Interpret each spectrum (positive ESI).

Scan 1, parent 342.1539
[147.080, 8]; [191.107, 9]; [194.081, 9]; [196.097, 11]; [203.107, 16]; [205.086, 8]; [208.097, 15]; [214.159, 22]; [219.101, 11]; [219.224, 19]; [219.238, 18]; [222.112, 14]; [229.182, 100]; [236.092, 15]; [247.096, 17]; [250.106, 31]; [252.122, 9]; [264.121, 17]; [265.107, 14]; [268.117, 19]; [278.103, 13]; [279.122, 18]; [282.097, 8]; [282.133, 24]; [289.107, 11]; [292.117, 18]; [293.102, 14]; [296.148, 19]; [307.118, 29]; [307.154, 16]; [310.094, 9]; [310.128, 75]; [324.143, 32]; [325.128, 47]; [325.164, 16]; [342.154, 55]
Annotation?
Best ion formula, uncertain: C16H24NO7+. It comes off at 318 s.
Fragment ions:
  m/z 342.154 C16H24NO7+ precursor
  m/z 325.128 C16H21O7+
  m/z 310.128 C15H20NO6+
  m/z 307.118 C16H19O6+
  m/z 293.102 C15H17O6+
  m/z 289.107 C16H17O5+
  m/z 282.097 C13H16NO6+
  m/z 279.122 C15H19O5+
  m/z 278.103 C14H16NO5+
  m/z 265.107 C14H17O5+
  m/z 247.096 C14H15O4+
  m/z 236.092 C12H14NO4+
  m/z 222.112 C12H16NO3+
  m/z 219.101 C13H15O3+
  m/z 208.097 C11H14NO3+
  m/z 205.086 C12H13O3+
  m/z 203.107 C13H15O2+
  m/z 196.097 C10H14NO3+
  m/z 194.081 C10H12NO3+
  m/z 191.107 C12H15O2+
  m/z 147.080 C10H11O+

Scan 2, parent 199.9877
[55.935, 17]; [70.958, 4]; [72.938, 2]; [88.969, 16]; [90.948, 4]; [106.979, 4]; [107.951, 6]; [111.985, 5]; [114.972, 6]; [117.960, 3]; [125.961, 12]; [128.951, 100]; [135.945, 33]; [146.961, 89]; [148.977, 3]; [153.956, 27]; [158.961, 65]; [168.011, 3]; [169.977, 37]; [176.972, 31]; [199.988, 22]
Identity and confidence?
Reads as inorganic or metal-containing ion. It comes off at 318 s.

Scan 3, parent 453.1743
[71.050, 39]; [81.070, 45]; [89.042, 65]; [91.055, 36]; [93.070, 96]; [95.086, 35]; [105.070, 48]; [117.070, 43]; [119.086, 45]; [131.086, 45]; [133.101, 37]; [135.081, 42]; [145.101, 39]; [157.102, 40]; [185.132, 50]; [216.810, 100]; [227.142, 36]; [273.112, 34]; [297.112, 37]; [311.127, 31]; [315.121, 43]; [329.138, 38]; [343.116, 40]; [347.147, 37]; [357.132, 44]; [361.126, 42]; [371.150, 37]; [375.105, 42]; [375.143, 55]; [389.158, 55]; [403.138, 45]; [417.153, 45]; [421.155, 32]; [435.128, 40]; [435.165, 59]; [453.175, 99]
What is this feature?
C22H29O10+; most likely C22H28O10 as [M+H]+. No structure assigned. This scan alone may not settle the call. It comes off at 323 s.
Fragment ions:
  m/z 453.175 C22H29O10+ precursor
  m/z 435.165 C22H27O9+
  m/z 403.138 C21H23O8+
  m/z 371.150 C21H23O6+
  m/z 329.138 C19H21O5+
  m/z 227.142 C16H19O+
  m/z 185.132 C14H17+
  m/z 157.102 C12H13+
  m/z 145.101 C11H13+
  m/z 135.081 C9H11O+
  m/z 133.101 C10H13+
  m/z 131.086 C10H11+
  m/z 119.086 C9H11+
  m/z 117.070 C9H9+
  m/z 105.070 C8H9+
  m/z 95.086 C7H11+
  m/z 93.070 C7H9+
  m/z 91.055 C7H7+
  m/z 81.070 C6H9+
  m/z 71.050 C4H7O+

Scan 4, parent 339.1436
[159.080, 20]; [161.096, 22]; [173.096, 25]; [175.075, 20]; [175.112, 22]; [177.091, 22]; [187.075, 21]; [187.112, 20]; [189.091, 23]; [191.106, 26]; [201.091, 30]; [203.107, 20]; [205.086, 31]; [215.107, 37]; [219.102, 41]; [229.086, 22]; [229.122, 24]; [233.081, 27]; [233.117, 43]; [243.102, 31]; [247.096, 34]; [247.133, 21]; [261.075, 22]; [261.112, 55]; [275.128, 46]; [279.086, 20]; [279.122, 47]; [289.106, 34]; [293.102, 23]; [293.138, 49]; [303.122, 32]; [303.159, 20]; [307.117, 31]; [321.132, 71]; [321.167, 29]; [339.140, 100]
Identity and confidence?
Losses from the precursor: C2H6O to 293.102, C2H4O2 to 279.122, CH2O2 + H2O to 275.128, C6H10O5 to 177.091. Fragments with one fitting formula: 159.080 C11H11O+. No confident formula. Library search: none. It comes off at 324 s.

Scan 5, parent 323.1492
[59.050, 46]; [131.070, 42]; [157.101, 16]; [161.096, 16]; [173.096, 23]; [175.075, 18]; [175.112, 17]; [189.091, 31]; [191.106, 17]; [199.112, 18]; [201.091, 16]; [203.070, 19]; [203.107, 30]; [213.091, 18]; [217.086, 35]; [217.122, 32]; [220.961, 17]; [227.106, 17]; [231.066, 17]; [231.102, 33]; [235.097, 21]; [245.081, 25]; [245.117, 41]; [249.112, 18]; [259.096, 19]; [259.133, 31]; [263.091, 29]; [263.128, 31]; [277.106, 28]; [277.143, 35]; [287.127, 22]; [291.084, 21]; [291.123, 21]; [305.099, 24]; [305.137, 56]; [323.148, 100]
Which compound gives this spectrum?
C17H23O6+; most likely C17H22O6 as [M+H]+. No structure assigned. It comes off at 324 s.
Fragment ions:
  m/z 323.148 C17H23O6+ precursor
  m/z 291.123 C16H19O5+
  m/z 277.143 C16H21O4+
  m/z 263.128 C15H19O4+
  m/z 263.091 C14H15O5+
  m/z 259.133 C16H19O3+
  m/z 259.096 C15H15O4+
  m/z 249.112 C14H17O4+
  m/z 245.117 C15H17O3+
  m/z 245.081 C14H13O4+
  m/z 235.097 C13H15O4+
  m/z 231.102 C14H15O3+
  m/z 227.106 C15H15O2+
  m/z 217.122 C14H17O2+
  m/z 217.086 C13H13O3+
  m/z 213.091 C14H13O2+
  m/z 203.107 C13H15O2+
  m/z 203.070 C12H11O3+
  m/z 201.091 C13H13O2+
  m/z 199.112 C14H15O+
  m/z 191.106 C12H15O2+
  m/z 189.091 C12H13O2+
  m/z 175.112 C12H15O+
  m/z 175.075 C11H11O2+
  m/z 173.096 C12H13O+
  m/z 161.096 C11H13O+
  m/z 157.101 C12H13+
  m/z 131.070 C6H11O3+
  m/z 59.050 C3H7O+

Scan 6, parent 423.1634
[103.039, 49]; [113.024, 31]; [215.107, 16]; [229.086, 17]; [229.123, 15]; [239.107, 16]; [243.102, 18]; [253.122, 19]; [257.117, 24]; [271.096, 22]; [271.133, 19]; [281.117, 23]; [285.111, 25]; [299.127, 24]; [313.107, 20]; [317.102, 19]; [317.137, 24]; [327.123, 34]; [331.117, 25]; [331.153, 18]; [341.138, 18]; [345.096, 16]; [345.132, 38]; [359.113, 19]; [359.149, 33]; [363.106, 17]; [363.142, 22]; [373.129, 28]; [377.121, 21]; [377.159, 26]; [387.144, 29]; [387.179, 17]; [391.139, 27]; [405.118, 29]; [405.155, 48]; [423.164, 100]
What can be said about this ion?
C21H27O9+; most likely C21H26O9 as [M+H]+. No structure assigned. It comes off at 326 s.
Fragment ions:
  m/z 423.164 C21H27O9+ precursor
  m/z 405.155 C21H25O8+
  m/z 391.139 C20H23O8+
  m/z 387.144 C21H23O7+
  m/z 377.159 C20H25O7+
  m/z 373.129 C20H21O7+
  m/z 359.149 C20H23O6+
  m/z 359.113 C19H19O7+
  m/z 331.117 C18H19O6+
  m/z 327.123 C19H19O5+
  m/z 317.102 C17H17O6+
  m/z 281.117 C18H17O3+
  m/z 271.133 C17H19O3+
  m/z 271.096 C16H15O4+
  m/z 257.117 C16H17O3+
  m/z 253.122 C17H17O2+
  m/z 243.102 C15H15O3+
  m/z 239.107 C16H15O2+
  m/z 229.123 C15H17O2+
  m/z 229.086 C14H13O3+
  m/z 215.107 C14H15O2+
  m/z 113.024 C5H5O3+
  m/z 103.039 C4H7O3+

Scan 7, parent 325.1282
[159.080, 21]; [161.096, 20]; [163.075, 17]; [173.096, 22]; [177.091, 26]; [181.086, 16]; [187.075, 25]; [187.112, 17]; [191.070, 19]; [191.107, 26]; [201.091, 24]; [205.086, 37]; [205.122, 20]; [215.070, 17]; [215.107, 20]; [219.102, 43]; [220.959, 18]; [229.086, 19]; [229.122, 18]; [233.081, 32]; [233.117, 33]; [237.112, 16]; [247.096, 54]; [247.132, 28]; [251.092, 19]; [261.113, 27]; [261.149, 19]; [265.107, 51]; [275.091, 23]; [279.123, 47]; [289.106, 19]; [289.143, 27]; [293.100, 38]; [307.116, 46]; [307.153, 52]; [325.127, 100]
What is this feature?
C16H21O7+; most likely C16H20O7 as [M+H]+. No structure assigned. It comes off at 330 s.
Fragment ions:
  m/z 325.127 C16H21O7+ precursor
  m/z 279.123 C15H19O5+
  m/z 275.091 C15H15O5+
  m/z 265.107 C14H17O5+
  m/z 261.113 C15H17O4+
  m/z 251.092 C13H15O5+
  m/z 247.132 C15H19O3+
  m/z 247.096 C14H15O4+
  m/z 237.112 C13H17O4+
  m/z 233.117 C14H17O3+
  m/z 233.081 C13H13O4+
  m/z 229.122 C15H17O2+
  m/z 229.086 C14H13O3+
  m/z 219.102 C13H15O3+
  m/z 215.107 C14H15O2+
  m/z 215.070 C13H11O3+
  m/z 205.122 C13H17O2+
  m/z 205.086 C12H13O3+
  m/z 201.091 C13H13O2+
  m/z 191.107 C12H15O2+
  m/z 191.070 C11H11O3+
  m/z 187.112 C13H15O+
  m/z 187.075 C12H11O2+
  m/z 181.086 C10H13O3+
  m/z 177.091 C11H13O2+
  m/z 173.096 C12H13O+
  m/z 163.075 C10H11O2+
  m/z 161.096 C11H13O+
  m/z 159.080 C11H11O+

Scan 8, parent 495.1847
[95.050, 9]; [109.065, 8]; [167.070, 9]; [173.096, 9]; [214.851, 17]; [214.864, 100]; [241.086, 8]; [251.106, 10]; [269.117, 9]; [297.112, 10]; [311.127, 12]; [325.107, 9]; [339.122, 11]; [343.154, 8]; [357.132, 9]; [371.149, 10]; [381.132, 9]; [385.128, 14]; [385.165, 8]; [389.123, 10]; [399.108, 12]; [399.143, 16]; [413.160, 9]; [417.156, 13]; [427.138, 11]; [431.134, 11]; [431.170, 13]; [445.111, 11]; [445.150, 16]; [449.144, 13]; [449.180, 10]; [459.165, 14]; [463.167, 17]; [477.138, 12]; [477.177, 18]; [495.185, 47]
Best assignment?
Losses from the precursor: 2 H2O to 459.165, C2H6O to 449.144, CH2O2 + H2O to 431.170. Fragments with one fitting formula: 173.096 C12H13O+, 109.065 C7H9O+, 95.050 C6H7O+. No confident formula. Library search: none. It comes off at 332 s.

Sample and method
Source given for the study: environmental samples
Extract: PPL solid-phase extraction
Material: algae extract 5% in marine DOM
Method: laboratory 8
Project: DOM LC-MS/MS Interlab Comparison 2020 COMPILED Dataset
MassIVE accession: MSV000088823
